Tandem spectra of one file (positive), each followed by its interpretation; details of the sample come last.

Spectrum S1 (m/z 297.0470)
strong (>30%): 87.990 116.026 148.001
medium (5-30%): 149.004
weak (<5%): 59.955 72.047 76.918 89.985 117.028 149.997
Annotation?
Formula candidates: C10H9N4O7+ (score 0.49, explains 66%). RT 2.1 min.

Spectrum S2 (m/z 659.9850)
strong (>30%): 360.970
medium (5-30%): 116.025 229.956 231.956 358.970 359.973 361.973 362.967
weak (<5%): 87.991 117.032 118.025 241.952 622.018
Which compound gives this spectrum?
Likely inorganic or metal-containing ion. (p = 0.80). RT 2.1 min.

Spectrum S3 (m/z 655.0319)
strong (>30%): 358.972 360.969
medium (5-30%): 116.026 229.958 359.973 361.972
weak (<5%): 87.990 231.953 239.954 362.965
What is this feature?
Likely inorganic or metal-containing ion. (p = 0.80). RT 2.1 min.

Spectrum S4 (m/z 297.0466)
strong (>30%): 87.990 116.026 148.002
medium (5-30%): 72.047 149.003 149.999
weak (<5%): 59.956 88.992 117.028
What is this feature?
Formula candidates: C10H9N4O7+ (score 0.13, explains 65%). RT 2.1 min.

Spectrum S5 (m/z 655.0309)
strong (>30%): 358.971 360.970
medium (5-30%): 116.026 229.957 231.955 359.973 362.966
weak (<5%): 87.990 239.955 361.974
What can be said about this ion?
Likely inorganic or metal-containing ion. (p = 0.80). RT 2.1 min.

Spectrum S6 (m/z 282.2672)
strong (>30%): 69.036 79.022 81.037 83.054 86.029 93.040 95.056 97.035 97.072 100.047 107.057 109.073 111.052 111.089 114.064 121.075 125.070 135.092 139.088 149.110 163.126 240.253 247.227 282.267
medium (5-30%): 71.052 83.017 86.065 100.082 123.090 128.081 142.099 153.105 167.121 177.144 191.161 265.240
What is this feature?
Precursor loses NH3 to 265.240. RT 4.4 min.

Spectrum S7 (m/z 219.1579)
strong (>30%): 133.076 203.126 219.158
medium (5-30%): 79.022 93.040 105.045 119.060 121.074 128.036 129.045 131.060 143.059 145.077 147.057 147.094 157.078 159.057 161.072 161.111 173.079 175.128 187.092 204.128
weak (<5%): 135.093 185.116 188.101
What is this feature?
Not annotated. RT 4.7 min.

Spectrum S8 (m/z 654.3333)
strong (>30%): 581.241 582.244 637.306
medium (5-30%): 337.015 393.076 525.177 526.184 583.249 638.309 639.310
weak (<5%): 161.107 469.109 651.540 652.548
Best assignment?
Best ion formula, uncertain: C33H54NO8P2+. This spectrum alone may not be enough to confirm it. (p = 0.69). RT 4.8 min.
Candidates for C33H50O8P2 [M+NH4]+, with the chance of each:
  CC(C)(C)c1ccc(OP2(=O)OCC3(CO2)COP(=O)(Oc2ccc(C(C)(C)C)cc2C(C)(C)C)OC3)c(C(C)(C)C)c1, p=0.34
  not listed, p=0.66

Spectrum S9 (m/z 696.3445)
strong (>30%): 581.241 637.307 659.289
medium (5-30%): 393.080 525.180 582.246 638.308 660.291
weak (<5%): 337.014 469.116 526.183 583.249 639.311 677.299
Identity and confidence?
Formula candidates: C44H46N3O5+ (score 0.08, explains 46%). RT 4.9 min.

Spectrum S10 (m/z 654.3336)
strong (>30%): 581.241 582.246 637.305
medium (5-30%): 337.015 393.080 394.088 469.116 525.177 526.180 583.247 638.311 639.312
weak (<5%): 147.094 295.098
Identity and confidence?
Best ion formula, uncertain: C33H54NO8P2+. This spectrum alone may not be enough to confirm it. (p = 0.66). RT 4.9 min.
Candidates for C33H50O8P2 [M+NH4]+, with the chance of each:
  CC(C)(C)c1ccc(OP2(=O)OCC3(CO2)COP(=O)(Oc2ccc(C(C)(C)C)cc2C(C)(C)C)OC3)c(C(C)(C)C)c1, p=0.34
  not listed, p=0.66

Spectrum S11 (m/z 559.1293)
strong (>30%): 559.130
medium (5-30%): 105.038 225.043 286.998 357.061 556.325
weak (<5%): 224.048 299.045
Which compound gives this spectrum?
Best ion formula, uncertain: C26H25ClN6NaO3S+. This scan alone may not settle the call. (p = 0.71). RT 5.1 min.
Candidates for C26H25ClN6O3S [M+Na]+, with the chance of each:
  N#CCCN(C1CCCC1)S(=O)(=O)c1ccc(Nc2ncc3c(n2)-c2ccc(Cl)cc2NC(=O)C3)cc1, p=0.08
  [C-]#[N+]CCN(C1CCCC1)S(=O)(=O)c1ccc(Nc2ncc3c(n2)-c2ccc(Cl)cc2NC(=O)C3)cc1, p=0.03
  not listed, p=0.89

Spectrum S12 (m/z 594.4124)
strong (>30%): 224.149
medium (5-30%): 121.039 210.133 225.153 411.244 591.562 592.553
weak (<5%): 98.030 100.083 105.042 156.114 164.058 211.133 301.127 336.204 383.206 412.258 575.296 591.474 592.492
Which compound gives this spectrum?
Formula candidates: C32H56N3O7+ (score 0.09, explains 49%). RT 5.6 min.

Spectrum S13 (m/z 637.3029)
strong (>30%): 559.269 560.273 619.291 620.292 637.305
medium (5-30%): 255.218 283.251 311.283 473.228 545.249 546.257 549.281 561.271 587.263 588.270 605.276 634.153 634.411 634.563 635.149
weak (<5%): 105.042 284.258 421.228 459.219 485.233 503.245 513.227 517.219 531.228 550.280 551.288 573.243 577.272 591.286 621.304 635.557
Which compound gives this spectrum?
Likely formula C37H40N4O6 ([M+H]+, ion C37H41N4O6+). (p = 0.83). RT 5.7 min.

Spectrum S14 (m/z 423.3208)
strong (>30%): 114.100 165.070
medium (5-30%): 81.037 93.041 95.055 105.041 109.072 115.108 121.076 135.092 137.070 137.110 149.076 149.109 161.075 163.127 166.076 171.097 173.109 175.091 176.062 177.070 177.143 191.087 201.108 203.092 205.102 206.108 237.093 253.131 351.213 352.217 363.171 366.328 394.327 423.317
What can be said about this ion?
Small ions: 135.092 C8H11N2+, 121.076 C7H9N2+. RT 5.7 min.

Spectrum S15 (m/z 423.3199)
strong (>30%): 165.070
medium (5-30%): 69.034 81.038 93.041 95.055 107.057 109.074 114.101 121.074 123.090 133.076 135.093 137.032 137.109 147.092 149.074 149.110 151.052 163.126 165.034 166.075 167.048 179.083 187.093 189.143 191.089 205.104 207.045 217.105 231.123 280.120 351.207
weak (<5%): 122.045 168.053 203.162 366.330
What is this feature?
Small ions: 147.092 C9H11N2+, 133.076 C8H9N2+, 69.034 C4H5O+. RT 5.8 min.

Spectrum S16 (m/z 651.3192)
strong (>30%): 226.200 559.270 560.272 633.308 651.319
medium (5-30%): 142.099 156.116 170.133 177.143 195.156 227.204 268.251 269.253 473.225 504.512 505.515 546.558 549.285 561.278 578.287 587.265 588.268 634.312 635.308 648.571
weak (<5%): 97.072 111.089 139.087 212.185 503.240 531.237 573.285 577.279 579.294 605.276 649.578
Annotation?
Best ion formula, uncertain: C38H43N4O6+. This scan alone may not settle the call. RT 5.8 min.

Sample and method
MS platform: impact HD
This injection: run type: pooled QC
Title: Moorena bouillonii extracts
